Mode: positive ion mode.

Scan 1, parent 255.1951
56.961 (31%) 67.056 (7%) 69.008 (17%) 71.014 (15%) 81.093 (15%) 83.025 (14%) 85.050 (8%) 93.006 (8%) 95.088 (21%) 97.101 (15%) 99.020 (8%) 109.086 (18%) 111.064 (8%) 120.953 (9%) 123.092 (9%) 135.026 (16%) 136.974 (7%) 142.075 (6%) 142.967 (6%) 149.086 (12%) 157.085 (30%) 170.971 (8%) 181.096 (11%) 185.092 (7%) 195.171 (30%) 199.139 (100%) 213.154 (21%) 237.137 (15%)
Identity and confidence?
Ion C15H27O3+, likely [M+H]+ of C15H26O3; structure open. Much of the strong signal is not assigned to this ion. RT 13.6 min.

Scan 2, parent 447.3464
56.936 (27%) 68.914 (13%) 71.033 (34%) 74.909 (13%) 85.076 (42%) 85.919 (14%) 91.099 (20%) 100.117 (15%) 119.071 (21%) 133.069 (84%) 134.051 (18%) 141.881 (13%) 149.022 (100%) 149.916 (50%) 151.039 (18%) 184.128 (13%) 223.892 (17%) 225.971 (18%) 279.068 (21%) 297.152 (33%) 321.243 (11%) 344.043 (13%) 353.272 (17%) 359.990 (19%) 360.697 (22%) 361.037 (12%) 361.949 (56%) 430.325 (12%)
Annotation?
Tentatively Didecyl phthalate, CCCCCCCCCCOC(=O)c1ccccc1C(=O)OCCCCCCCCCC or a related isomer (C28H46O4, [M+H]+). Much of the strong signal is not assigned to this ion. RT 13.6 min.

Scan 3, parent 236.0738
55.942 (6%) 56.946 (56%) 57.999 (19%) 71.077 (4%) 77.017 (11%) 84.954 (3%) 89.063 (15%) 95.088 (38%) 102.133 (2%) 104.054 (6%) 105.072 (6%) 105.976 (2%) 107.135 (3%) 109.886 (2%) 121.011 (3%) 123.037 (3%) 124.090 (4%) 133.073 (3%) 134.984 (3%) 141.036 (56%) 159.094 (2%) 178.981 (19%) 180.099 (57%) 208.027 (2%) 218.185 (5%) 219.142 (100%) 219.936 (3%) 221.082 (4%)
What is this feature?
Composition C12H14NO2S+; not identified further. This scan alone may not settle the call. Much of the strong signal is not assigned to this ion. RT 13.7 min.

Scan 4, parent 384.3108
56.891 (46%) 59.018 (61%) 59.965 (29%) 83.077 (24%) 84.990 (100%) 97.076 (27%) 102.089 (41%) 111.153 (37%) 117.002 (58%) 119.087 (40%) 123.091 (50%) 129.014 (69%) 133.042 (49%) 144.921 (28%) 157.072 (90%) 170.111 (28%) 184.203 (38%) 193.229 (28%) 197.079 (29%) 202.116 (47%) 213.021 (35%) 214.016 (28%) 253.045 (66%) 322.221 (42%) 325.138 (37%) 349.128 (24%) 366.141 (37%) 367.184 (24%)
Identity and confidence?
No annotation. RT 13.6 min.

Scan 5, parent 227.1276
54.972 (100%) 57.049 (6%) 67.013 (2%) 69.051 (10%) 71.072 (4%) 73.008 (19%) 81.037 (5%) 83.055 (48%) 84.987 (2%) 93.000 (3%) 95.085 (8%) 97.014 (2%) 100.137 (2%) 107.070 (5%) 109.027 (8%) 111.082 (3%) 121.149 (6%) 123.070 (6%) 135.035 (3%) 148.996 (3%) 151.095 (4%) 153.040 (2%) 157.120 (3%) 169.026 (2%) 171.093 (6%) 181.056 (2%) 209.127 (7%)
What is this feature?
Composition C12H19O4+; not identified further. This scan alone may not settle the call. Much of the strong signal is not assigned to this ion. RT 13.7 min.

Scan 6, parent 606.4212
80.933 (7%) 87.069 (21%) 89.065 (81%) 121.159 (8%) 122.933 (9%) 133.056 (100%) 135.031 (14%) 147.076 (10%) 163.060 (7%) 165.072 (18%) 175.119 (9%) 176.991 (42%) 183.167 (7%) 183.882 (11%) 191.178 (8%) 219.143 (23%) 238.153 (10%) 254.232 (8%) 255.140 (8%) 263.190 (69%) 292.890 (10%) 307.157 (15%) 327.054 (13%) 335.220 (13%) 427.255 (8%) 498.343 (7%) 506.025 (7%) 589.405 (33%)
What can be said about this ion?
No annotation. RT 13.6 min.

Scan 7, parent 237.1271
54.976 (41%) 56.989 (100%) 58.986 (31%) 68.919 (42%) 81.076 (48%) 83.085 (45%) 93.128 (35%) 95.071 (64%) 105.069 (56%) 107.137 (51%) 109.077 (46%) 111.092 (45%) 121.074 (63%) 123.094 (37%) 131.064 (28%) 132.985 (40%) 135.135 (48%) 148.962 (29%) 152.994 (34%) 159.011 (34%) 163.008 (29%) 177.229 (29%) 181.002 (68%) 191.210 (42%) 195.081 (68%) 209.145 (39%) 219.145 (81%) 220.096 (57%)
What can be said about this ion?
Unknown. RT 13.6 min.

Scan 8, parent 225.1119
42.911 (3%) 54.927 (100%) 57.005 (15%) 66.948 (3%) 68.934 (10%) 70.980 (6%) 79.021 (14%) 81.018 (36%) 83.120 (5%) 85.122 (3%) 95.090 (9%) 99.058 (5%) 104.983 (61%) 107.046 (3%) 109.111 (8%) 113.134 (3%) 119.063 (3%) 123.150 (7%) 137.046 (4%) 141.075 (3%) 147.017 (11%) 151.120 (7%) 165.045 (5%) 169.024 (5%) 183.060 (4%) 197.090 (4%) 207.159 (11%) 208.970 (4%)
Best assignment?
Composition C12H17O4+; not identified further. This scan alone may not settle the call. RT 13.7 min.

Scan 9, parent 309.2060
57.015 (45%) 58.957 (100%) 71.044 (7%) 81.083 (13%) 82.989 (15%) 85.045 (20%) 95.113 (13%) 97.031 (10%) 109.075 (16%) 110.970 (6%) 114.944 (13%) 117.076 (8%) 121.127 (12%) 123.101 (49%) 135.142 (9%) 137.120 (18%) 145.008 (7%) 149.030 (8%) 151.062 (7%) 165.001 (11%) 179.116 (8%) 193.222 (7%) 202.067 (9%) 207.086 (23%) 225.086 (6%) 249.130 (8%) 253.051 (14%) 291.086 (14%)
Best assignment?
Composition C18H29O4+; not identified further. This scan alone may not settle the call. Much of the strong signal is not assigned to this ion. RT 13.6 min.

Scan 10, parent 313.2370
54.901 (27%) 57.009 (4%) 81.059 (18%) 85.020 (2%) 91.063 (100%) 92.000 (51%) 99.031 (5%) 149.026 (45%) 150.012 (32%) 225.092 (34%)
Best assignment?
Tentative composition C18H33O4+. Another ion of the same compound would help confirm this. Much of the strong signal is not assigned to this ion. RT 13.6 min.

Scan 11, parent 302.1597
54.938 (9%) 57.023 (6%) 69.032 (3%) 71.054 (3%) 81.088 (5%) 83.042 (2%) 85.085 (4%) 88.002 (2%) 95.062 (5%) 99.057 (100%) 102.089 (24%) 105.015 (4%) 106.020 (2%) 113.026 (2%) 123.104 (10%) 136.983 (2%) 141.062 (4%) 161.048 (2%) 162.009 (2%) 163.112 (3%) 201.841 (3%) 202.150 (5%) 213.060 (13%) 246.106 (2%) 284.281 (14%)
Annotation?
Tentative composition C14H24NO6+. This scan alone may not settle the call. RT 13.6 min.

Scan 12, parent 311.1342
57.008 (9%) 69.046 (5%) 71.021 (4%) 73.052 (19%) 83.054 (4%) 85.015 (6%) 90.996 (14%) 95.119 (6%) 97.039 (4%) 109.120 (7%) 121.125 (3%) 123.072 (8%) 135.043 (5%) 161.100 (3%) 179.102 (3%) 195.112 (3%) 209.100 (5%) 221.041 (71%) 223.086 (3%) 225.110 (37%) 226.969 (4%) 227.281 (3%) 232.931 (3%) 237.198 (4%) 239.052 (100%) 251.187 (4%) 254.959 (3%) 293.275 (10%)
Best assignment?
Likely siloxane background ion. This scan alone may not settle the call. RT 13.6 min.

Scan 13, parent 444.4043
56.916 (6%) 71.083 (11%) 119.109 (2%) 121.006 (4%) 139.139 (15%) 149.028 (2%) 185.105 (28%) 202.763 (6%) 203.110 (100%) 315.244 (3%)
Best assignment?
Tentative composition C26H54NO4+. This scan alone may not settle the call. Much of the strong signal is not assigned to this ion. RT 13.6 min.

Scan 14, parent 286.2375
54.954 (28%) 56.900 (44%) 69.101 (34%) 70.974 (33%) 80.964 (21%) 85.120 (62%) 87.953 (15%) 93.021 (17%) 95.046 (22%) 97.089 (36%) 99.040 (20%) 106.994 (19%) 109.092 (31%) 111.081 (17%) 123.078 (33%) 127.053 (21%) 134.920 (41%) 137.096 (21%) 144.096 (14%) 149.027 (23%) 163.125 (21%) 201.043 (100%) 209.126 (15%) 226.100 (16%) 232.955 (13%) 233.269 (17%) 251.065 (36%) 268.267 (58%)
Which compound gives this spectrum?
Tentative composition C16H32NO3+. Much of the strong signal is not assigned to this ion. RT 13.6 min.

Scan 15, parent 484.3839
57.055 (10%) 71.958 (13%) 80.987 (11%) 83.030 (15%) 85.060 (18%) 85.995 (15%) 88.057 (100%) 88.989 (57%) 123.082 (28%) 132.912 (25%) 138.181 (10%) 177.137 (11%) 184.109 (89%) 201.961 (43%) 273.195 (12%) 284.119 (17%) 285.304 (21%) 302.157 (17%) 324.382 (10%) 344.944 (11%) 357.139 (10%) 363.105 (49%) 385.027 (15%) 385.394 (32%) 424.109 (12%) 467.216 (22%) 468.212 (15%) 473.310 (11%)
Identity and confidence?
Tentative composition C24H54NO8+. This scan alone may not settle the call. Much of the strong signal is not assigned to this ion. RT 13.6 min.

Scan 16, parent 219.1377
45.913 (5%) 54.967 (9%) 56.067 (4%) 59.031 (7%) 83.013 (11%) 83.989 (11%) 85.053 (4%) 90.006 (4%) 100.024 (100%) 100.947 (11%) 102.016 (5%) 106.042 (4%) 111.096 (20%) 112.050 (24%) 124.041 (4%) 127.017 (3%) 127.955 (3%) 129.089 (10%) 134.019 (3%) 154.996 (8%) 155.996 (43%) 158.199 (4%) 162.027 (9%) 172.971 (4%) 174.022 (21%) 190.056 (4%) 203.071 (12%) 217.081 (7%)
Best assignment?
Not annotated. RT 13.6 min.

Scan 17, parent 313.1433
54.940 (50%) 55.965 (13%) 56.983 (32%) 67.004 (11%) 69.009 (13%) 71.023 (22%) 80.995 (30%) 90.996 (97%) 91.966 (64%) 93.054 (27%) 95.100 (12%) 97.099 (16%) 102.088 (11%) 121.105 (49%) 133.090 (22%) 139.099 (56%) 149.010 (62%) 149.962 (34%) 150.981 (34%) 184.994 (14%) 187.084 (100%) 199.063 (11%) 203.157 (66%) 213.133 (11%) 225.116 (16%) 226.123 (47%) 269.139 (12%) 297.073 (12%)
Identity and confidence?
Composition C19H21O4+; not identified further. This scan alone may not settle the call. Much of the strong signal is not assigned to this ion. RT 13.6 min.

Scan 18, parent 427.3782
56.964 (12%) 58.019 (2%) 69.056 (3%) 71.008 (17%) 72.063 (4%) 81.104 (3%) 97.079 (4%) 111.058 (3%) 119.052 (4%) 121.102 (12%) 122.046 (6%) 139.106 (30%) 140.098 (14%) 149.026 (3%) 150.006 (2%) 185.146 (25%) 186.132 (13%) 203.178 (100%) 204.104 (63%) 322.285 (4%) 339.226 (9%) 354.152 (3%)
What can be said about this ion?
Ion C26H51O4+, likely [M+H]+ of C26H50O4; structure open. Much of the strong signal is not assigned to this ion. RT 13.6 min.

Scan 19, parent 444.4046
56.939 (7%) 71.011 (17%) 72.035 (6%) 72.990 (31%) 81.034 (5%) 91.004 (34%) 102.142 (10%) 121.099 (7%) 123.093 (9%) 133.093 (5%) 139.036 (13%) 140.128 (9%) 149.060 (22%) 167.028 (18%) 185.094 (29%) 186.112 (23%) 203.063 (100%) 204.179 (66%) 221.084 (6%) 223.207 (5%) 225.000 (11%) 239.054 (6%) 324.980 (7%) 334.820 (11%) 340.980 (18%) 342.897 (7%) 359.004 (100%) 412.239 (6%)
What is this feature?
Tentative composition C26H54NO4+. Much of the strong signal is not assigned to this ion. RT 13.6 min.

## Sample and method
Organism or sample type: Homo sapiens
Mass spectrometer: Orbitrap Eclipse
Study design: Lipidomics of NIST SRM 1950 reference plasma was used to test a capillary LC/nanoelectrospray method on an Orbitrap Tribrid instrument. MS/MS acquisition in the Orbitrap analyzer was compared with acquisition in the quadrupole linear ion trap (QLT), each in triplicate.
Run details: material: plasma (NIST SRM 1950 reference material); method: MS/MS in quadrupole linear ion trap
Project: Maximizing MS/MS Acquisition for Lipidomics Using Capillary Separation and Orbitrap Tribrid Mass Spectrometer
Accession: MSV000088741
